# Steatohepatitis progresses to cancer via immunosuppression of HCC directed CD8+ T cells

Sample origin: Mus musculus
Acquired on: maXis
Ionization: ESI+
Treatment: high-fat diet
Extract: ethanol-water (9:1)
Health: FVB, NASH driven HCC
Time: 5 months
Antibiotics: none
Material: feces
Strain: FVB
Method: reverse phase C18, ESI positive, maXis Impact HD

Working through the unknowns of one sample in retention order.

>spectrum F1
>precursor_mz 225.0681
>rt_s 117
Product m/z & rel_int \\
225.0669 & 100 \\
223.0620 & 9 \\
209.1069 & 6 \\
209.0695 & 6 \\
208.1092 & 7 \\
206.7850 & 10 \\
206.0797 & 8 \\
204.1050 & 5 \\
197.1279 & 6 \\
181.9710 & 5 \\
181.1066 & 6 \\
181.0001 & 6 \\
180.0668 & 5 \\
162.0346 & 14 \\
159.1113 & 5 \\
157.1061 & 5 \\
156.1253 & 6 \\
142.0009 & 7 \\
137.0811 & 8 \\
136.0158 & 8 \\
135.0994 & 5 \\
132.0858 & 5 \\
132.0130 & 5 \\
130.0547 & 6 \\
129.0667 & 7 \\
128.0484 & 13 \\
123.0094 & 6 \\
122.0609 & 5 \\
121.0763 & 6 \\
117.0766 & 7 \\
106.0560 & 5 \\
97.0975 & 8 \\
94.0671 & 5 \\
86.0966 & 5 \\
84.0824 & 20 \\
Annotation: Formula: undetermined. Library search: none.

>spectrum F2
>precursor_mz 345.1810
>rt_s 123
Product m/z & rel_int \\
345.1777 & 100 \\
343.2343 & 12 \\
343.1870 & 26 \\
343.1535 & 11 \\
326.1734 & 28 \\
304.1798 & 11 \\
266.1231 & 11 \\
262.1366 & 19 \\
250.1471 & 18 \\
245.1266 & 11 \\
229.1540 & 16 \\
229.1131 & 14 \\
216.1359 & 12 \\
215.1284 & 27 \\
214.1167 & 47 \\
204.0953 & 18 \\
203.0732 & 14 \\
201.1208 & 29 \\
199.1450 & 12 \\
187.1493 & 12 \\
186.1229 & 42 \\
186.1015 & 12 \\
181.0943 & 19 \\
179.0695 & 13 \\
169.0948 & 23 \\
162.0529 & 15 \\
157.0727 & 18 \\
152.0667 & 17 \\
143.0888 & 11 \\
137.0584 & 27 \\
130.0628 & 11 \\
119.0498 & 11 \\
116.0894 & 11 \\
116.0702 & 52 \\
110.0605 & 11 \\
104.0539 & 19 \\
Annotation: Precursor loses C5H7NO3 to 216.1359. Fragments with one fitting formula: 116.0702 C5H10NO2+. Formula: undetermined. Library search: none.

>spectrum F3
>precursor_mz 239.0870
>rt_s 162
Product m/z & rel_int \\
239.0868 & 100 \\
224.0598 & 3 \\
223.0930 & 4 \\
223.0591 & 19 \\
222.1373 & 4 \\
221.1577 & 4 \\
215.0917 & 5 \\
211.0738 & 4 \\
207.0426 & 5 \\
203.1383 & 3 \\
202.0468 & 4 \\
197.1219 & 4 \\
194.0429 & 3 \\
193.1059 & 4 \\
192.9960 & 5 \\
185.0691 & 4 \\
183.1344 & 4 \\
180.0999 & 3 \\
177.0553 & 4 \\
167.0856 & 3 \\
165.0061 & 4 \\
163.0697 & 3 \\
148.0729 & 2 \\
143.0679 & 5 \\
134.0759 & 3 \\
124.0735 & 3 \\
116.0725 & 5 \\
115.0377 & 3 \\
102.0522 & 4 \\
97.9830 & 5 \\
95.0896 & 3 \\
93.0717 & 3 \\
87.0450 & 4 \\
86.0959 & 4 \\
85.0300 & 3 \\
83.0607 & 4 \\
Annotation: Fragments with one fitting formula: 87.0450 C4H7O2+, 86.0959 C5H12N+, 83.0607 C4H7N2+. Often a marker: 86.0959 (leucine or isoleucine immonium); isomers are possible. Formula: undetermined. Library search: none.

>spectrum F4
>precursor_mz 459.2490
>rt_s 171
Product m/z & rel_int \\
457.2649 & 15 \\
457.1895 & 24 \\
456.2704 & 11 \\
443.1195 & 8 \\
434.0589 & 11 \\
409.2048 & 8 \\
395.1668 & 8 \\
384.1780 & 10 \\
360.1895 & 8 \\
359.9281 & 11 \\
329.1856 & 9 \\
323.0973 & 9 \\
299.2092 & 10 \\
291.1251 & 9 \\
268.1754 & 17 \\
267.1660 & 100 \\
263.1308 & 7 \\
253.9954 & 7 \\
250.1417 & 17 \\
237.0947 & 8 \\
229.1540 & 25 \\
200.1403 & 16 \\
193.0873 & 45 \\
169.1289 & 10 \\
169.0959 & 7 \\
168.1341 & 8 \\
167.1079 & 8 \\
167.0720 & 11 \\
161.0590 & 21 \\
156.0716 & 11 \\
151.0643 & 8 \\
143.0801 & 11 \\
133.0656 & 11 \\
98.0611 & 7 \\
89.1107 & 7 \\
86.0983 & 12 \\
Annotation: Fragments with one fitting formula: 98.0611 C5H8NO+. Ranked ion formulas (unconfirmed): C25H35N2O6+, score 0.08. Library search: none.

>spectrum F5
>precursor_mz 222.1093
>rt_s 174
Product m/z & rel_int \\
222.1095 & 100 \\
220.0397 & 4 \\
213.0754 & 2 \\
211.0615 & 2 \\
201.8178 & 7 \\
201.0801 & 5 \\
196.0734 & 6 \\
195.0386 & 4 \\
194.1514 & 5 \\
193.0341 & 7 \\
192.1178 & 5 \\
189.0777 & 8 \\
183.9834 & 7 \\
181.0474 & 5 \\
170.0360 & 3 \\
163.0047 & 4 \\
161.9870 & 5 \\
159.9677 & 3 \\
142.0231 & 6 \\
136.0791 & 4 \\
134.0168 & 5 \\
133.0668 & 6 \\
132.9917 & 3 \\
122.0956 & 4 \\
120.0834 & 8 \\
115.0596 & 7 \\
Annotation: Ion formula probably C10H17NNaO3+. This ion alone may not settle the call.

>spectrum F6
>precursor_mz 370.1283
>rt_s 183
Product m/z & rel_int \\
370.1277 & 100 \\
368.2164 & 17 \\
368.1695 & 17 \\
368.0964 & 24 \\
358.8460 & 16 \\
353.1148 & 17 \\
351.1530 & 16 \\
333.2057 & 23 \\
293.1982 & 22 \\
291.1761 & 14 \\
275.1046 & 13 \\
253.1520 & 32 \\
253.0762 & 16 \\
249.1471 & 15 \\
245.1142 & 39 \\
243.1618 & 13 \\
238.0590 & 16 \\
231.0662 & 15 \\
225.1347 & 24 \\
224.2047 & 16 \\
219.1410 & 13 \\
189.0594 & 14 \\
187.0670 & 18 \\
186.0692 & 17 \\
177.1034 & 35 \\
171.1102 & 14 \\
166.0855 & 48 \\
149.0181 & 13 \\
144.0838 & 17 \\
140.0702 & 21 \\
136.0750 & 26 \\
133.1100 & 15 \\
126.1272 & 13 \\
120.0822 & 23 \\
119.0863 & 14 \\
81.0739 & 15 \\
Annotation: Ion formula probably C20H20NO6+. This spectrum alone may not be enough to confirm it. Much of the strong signal is not assigned to this ion.

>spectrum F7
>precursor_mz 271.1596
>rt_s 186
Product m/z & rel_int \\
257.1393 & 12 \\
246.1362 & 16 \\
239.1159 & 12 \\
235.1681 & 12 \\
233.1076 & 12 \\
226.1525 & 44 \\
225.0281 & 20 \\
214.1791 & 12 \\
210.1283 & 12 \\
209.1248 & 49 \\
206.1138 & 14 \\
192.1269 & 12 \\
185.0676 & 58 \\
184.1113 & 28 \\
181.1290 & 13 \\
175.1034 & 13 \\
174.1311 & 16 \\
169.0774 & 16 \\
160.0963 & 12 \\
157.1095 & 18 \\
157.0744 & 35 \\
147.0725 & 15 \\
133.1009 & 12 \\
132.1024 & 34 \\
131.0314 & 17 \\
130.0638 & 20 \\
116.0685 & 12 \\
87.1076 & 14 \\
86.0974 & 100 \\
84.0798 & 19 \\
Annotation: Fragments with one fitting formula: 133.1009 C10H13+, 116.0685 C5H10NO2+, 86.0974 C5H12N+, 84.0798 C5H10N+. Often a marker: 86.0974 (leucine or isoleucine immonium), 84.0798 (lysine or pipecolate immonium); isomers are possible. Formula: undetermined. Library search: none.

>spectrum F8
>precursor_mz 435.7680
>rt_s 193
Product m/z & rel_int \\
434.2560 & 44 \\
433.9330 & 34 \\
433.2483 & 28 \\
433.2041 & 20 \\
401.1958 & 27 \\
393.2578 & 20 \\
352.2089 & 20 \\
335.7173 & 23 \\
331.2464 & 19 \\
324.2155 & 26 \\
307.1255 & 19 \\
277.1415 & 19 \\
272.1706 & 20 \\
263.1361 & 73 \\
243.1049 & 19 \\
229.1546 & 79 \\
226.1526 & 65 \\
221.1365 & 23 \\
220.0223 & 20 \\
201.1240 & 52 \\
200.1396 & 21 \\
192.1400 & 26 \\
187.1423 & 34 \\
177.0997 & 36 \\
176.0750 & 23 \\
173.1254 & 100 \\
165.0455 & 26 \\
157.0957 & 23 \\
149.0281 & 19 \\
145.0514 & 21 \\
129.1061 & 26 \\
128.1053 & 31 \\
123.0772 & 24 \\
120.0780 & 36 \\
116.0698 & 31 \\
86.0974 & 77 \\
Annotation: Fragments with one fitting formula: 116.0698 C5H10NO2+, 86.0974 C5H12N+. Often a marker: 86.0974 (leucine or isoleucine immonium); isomers are possible. Formula: undetermined. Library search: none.

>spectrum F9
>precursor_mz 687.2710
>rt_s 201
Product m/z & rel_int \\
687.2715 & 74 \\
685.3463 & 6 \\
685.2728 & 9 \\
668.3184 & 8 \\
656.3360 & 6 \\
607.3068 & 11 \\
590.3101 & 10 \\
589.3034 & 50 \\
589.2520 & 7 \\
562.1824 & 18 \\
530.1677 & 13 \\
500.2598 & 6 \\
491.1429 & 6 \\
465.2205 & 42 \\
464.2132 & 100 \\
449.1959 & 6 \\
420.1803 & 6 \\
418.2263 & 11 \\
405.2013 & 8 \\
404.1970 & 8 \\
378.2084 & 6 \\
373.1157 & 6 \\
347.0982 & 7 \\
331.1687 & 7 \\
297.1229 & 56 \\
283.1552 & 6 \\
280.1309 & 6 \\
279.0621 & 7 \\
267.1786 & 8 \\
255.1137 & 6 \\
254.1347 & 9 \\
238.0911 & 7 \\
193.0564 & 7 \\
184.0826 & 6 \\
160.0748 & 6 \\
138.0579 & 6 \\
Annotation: Formula: undetermined. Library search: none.

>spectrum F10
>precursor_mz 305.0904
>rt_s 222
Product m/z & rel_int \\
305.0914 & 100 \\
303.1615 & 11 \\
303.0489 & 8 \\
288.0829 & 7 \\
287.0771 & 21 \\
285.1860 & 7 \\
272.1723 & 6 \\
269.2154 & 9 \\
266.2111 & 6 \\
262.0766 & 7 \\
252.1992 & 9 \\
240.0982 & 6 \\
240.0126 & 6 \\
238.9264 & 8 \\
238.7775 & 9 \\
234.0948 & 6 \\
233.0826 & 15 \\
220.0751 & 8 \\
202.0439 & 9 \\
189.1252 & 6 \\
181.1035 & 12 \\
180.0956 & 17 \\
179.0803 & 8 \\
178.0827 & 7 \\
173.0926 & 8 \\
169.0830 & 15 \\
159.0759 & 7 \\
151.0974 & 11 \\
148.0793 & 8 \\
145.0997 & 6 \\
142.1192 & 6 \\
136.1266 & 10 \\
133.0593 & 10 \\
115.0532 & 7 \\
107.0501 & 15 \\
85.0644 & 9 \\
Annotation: Precursor loses H2O to 287.0771. Ranked ion formulas (unconfirmed): C10H17N4O5S+, score 0.13. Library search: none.

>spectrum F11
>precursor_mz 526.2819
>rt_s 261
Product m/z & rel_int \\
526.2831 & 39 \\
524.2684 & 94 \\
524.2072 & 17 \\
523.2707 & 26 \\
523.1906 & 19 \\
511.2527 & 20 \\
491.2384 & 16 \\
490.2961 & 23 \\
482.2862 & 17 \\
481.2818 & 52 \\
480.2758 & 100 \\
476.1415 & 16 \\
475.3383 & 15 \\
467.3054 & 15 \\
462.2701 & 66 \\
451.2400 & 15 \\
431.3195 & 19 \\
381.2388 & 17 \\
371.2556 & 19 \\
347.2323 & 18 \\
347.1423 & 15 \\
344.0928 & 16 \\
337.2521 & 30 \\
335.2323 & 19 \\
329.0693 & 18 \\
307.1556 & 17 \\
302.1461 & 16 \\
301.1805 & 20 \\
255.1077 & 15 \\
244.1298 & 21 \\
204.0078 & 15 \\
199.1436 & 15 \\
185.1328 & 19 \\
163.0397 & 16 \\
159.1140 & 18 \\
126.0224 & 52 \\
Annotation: Precursor loses H2O + NH3 to 491.2384, CH2O2 to 480.2758. Formula: undetermined. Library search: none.

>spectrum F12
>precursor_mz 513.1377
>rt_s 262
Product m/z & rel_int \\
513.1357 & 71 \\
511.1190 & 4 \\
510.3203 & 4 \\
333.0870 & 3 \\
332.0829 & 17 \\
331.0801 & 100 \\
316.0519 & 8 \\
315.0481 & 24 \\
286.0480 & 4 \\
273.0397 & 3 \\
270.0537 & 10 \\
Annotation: Ranked ion formulas (unconfirmed): C26H25O11+, score 0.34. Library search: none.

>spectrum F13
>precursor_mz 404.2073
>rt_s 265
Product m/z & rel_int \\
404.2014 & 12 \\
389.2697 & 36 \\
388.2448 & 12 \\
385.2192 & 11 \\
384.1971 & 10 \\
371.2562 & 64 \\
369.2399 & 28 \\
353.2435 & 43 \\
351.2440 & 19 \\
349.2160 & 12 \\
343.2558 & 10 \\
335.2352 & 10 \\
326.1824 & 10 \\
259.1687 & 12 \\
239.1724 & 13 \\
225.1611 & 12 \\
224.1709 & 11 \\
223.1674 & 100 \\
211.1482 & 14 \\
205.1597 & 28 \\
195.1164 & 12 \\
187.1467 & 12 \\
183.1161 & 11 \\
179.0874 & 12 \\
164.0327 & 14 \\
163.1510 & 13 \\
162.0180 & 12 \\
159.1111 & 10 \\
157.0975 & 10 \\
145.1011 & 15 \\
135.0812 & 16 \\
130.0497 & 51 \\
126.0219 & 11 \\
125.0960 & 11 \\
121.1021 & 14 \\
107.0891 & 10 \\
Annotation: Fragments with one fitting formula: 145.1011 C11H13+, 121.1021 C9H13+. Formula: undetermined. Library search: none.

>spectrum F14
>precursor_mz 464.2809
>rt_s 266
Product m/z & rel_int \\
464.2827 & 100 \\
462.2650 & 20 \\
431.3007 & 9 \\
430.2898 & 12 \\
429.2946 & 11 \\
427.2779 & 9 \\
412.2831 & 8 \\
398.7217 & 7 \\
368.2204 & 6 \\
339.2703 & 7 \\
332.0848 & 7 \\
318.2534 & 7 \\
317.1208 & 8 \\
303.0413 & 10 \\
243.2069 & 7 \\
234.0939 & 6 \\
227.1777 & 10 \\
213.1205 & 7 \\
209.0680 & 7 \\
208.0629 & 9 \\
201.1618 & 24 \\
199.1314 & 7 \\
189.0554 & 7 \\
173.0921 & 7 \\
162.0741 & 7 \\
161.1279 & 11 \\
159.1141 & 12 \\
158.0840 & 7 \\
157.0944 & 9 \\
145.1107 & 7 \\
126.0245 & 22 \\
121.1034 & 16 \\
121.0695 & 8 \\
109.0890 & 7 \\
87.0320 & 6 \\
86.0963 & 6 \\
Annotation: Ion formula probably C26H42NO4S+. This scan alone may not settle the call.

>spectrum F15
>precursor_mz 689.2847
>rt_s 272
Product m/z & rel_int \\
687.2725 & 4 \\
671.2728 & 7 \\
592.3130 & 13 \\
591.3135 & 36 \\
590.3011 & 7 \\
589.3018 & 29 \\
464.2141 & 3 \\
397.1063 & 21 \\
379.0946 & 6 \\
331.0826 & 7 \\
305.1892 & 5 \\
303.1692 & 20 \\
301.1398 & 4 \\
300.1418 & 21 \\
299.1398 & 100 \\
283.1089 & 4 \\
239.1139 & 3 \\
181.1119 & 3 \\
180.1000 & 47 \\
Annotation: Ranked ion formulas (unconfirmed): C33H45N4O10S+, score 0.11. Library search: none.

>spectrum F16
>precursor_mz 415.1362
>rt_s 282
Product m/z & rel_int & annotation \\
413.3623 & 5 &  \\
413.2676 & 100 &  \\
413.0526 & 6 &  \\
397.2742 & 6 &  \\
379.2652 & 5 &  \\
379.0731 & 5 &  \\
343.6598 & 6 &  \\
319.0987 & 6 &  \\
282.0959 & 5 &  \\
263.1037 & 5 & C18H15O2+ \\
251.1201 & 5 &  \\
251.0861 & 5 & C20H11+ \\
243.1655 & 5 &  \\
216.8571 & 7 &  \\
215.1796 & 5 &  \\
204.0706 & 5 &  \\
199.1501 & 5 &  \\
196.1066 & 8 &  \\
195.1003 & 60 & C11H15O3+ \\
194.0576 & 5 &  \\
187.1182 & 6 &  \\
183.1152 & 7 & C14H15+ \\
178.0911 & 7 &  \\
178.0623 & 14 &  \\
177.0912 & 35 & C11H13O2+ \\
177.0532 & 89 & C10H9O3+ \\
163.1110 & 5 & C11H15O+ \\
159.1137 & 7 &  \\
152.1192 & 5 &  \\
151.1145 & 5 &  \\
149.0552 & 8 &  \\
147.0417 & 17 & C9H7O2+ \\
145.1051 & 11 &  \\
145.0273 & 21 & C9H5O2+ \\
131.0500 & 5 & C9H7O+ \\
127.1134 & 5 &  \\
Annotation: Likely formula C22H22O8 ([M+H]+, ion C22H23O8+). This scan alone may not settle the call. (p = 0.72)
